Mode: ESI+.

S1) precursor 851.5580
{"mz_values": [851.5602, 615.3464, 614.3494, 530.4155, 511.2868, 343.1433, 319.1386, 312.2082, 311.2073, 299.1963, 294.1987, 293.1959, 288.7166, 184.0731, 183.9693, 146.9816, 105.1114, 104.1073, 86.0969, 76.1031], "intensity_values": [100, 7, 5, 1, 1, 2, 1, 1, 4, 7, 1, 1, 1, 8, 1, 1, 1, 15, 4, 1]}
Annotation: Low-mass fragments fit 104.1073 C5H14NO+, 86.0969 C5H12N+. Often a marker: 104.1073 (choline); isomers are possible. Retention 27.1 min.

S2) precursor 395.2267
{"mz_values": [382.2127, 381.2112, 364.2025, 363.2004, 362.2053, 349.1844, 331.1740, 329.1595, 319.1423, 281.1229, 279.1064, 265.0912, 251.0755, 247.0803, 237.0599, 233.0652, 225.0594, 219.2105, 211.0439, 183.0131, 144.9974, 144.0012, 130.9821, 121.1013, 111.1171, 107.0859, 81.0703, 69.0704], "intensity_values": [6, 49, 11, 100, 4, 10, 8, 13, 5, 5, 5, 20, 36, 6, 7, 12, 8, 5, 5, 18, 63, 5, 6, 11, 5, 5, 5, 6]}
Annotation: Low-mass fragments fit 121.1013 C9H13+, 111.1171 C8H15+, 81.0703 C6H9+, 69.0704 C5H9+. Retention 27.2 min.

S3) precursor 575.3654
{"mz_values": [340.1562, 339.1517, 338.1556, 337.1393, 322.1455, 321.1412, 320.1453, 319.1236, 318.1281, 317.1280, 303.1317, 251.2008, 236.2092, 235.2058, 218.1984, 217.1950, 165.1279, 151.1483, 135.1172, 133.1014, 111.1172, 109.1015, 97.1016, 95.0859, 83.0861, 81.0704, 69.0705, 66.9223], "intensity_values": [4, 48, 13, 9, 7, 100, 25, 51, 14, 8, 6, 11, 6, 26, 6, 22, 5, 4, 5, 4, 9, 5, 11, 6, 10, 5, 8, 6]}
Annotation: Low-mass fragments fit 111.1172 C8H15+, 97.1016 C7H13+, 95.0859 C7H11+, 83.0861 C6H11+, 69.0705 C5H9+. Retention 27.2 min.

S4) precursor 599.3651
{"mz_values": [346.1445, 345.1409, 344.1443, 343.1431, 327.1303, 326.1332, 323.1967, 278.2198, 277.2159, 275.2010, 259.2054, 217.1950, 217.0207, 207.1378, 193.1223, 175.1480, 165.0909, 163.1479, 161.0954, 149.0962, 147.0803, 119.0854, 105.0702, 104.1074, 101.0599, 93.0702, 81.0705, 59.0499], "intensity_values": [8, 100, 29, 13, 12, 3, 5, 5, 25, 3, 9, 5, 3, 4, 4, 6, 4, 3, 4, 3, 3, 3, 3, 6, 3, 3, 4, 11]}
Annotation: Low-mass fragments fit 104.1074 C5H14NO+, 59.0499 C3H7O+. Retention 27.3 min.

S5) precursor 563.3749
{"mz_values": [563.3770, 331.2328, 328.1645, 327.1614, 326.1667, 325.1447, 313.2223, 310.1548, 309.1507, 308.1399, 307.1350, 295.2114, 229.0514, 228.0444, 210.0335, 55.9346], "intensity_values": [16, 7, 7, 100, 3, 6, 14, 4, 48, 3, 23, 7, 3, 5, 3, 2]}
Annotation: Best ion formula, uncertain: C27H56NaO10+. This ion alone may not settle the call. Retention 27.3 min.

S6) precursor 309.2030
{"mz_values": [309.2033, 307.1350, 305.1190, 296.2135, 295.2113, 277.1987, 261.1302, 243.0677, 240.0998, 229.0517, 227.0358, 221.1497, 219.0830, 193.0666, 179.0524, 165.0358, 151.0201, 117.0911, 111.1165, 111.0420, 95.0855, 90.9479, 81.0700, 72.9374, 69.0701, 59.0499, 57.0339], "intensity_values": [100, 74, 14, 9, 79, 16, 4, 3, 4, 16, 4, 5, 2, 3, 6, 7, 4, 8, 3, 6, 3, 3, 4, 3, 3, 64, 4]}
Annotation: Best ion formula, uncertain: C16H30NaO4+. This spectrum alone may not be enough to confirm it. Some main peaks are unassigned, so the spectrum may be mixed. Retention 27.2 min.

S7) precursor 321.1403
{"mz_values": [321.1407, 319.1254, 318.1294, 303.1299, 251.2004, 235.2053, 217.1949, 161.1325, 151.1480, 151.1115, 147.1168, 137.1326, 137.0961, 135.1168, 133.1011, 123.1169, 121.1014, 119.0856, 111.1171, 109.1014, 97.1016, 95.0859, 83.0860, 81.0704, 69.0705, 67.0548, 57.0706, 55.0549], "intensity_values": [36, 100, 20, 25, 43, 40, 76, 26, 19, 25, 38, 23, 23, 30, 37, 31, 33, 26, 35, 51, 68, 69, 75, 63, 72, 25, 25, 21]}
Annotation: Precursor loses H2O to 303.1299. Low-mass fragments fit 97.1016 C7H13+, 95.0859 C7H11+, 83.0860 C6H11+, 81.0704 C6H9+, 69.0705 C5H9+. Retention 27.2 min.

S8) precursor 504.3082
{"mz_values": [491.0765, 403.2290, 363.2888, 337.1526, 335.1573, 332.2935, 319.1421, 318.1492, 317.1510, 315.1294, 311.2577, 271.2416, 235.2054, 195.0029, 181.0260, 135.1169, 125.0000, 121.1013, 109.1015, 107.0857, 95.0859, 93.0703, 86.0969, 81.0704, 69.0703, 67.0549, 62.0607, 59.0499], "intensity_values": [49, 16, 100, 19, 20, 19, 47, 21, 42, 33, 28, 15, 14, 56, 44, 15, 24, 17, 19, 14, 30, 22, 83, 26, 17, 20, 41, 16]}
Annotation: The ion is C25H47NO7P+. A better scan would help confirm this. Confidence 0.94. Retention 27.2 min.

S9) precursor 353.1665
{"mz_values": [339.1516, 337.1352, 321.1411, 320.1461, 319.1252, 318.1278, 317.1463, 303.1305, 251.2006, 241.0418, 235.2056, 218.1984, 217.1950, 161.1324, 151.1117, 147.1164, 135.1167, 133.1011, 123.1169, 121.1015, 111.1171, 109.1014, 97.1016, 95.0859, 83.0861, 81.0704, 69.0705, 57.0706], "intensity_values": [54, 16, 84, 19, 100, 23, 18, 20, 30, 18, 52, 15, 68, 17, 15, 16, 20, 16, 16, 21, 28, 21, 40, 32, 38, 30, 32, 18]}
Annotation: Precursor loses CH4O to 321.1411, 2 H2O to 317.1463. Low-mass fragments fit 97.1016 C7H13+, 95.0859 C7H11+, 83.0861 C6H11+, 81.0704 C6H9+, 69.0705 C5H9+. Retention 27.3 min.

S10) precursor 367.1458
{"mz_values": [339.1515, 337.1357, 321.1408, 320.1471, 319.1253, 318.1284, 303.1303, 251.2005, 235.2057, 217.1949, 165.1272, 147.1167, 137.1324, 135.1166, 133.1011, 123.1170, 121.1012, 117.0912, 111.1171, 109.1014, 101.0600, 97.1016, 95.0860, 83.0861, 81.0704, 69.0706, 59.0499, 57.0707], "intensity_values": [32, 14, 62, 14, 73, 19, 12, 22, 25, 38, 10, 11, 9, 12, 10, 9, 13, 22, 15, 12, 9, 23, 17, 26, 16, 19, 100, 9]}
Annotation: Precursor loses CO to 339.1515, CH2O to 337.1357, CH2O2 to 321.1408, CH2O2 + H2O to 303.1303. Low-mass fragments fit 117.0912 C6H13O2+, 97.1016 C7H13+, 83.0861 C6H11+, 69.0706 C5H9+, 59.0499 C3H7O+. Ranked ion formulas (unconfirmed): C23H24ClO2+, score 0.18. Retention 27.2 min.

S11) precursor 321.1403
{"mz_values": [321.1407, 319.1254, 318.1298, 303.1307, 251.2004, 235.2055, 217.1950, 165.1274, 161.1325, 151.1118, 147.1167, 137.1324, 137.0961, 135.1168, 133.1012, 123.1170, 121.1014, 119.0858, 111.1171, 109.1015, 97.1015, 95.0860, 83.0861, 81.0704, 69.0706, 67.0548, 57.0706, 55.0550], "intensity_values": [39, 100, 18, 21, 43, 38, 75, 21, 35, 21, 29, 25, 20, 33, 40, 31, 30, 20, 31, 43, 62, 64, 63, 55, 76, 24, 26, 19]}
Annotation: Precursor loses H2O to 303.1307. Low-mass fragments fit 97.1015 C7H13+, 95.0860 C7H11+, 83.0861 C6H11+, 81.0704 C6H9+, 69.0706 C5H9+. Retention 27.3 min.

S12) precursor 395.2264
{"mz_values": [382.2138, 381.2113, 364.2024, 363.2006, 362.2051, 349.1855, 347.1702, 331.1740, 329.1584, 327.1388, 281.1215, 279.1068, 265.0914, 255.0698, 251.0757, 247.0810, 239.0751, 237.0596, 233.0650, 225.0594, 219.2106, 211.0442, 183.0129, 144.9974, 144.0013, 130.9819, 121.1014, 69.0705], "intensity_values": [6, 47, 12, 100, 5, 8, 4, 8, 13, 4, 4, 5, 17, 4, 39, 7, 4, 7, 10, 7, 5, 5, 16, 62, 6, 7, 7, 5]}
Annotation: Precursor loses CH4O to 363.2006. Low-mass fragments fit 121.1014 C9H13+. Retention 27.1 min.

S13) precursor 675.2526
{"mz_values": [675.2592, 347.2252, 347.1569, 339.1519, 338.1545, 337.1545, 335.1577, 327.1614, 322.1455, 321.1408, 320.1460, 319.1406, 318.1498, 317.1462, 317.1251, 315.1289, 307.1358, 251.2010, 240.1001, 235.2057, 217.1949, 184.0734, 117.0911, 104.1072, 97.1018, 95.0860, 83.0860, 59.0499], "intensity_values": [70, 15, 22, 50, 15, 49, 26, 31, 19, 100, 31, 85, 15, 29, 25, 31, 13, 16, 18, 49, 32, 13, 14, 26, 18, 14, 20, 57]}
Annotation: Low-mass fragments fit 117.0911 C6H13O2+, 104.1072 C5H14NO+, 97.1018 C7H13+, 83.0860 C6H11+, 59.0499 C3H7O+. Often a marker: 104.1072 (choline); isomers are possible. Retention 27.3 min.

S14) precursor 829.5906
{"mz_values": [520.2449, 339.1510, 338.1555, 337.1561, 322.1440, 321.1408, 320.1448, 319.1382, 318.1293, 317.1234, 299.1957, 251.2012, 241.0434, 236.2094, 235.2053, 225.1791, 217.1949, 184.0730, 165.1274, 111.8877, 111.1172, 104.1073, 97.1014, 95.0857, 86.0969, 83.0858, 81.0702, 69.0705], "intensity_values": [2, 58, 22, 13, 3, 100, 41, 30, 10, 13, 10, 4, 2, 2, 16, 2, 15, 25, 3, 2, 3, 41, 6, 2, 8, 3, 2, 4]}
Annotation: Low-mass fragments fit 104.1073 C5H14NO+, 97.1014 C7H13+, 86.0969 C5H12N+. Often a marker: 104.1073 (choline); isomers are possible. Retention 27.2 min.

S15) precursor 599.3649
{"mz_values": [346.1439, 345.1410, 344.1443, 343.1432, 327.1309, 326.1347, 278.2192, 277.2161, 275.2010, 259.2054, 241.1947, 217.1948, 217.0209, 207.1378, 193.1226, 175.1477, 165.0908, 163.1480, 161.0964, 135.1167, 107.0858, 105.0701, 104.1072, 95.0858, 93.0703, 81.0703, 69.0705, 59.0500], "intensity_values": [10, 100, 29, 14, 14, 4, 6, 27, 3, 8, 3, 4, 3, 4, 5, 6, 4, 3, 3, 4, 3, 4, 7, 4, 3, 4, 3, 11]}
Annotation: Low-mass fragments fit 104.1072 C5H14NO+, 59.0500 C3H7O+. Retention 27.2 min.

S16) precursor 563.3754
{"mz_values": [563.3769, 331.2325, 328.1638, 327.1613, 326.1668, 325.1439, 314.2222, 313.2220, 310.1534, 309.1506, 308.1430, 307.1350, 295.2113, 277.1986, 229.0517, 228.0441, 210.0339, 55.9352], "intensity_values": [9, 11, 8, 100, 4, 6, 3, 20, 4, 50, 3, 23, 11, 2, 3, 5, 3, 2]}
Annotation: Best ion formula, uncertain: C27H56NaO10+. This ion alone may not settle the call. Retention 27.2 min.

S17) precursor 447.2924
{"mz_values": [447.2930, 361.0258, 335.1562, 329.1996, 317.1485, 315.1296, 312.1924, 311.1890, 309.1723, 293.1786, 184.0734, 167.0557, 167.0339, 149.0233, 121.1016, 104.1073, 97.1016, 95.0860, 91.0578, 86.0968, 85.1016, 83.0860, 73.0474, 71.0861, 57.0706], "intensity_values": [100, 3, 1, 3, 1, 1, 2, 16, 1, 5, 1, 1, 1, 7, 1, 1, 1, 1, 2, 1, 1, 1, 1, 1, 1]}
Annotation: The ion is C21H44NaO8+. This ion alone may not settle the call. Retention 27.3 min.

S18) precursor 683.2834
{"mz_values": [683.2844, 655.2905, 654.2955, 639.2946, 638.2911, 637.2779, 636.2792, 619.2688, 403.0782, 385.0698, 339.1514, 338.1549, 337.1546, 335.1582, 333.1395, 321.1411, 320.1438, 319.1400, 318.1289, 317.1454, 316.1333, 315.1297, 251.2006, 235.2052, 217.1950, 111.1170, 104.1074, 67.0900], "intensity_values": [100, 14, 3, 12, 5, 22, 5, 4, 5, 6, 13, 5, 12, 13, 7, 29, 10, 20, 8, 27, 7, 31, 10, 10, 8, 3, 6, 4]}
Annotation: Precursor loses CO to 655.2905, CO2 to 639.2946, CH2O2 + H2O to 619.2688. Low-mass fragments fit 111.1170 C8H15+, 104.1074 C5H14NO+. Often a marker: 104.1074 (choline); isomers are possible. Retention 27.2 min.

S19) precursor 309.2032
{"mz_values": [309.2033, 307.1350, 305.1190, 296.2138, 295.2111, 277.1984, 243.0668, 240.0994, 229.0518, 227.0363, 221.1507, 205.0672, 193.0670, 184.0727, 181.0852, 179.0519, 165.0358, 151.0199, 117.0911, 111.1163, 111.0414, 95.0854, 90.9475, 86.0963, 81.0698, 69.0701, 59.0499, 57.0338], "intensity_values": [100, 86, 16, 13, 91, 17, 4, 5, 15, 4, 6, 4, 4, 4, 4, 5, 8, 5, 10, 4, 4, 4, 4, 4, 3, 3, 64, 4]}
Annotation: Best ion formula, uncertain: C16H30NaO4+. This spectrum alone may not be enough to confirm it. Some main peaks are unassigned, so the spectrum may be mixed. Retention 27.3 min.

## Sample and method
Sample origin: Bathymodiolus azoricus
Acquired on: Q Exactive
Study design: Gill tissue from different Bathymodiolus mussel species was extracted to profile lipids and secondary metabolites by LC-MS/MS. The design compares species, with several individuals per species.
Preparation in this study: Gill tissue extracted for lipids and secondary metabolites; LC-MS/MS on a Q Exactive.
Sample metadata: material: gill tissue
Project: Bathymodiolus comp
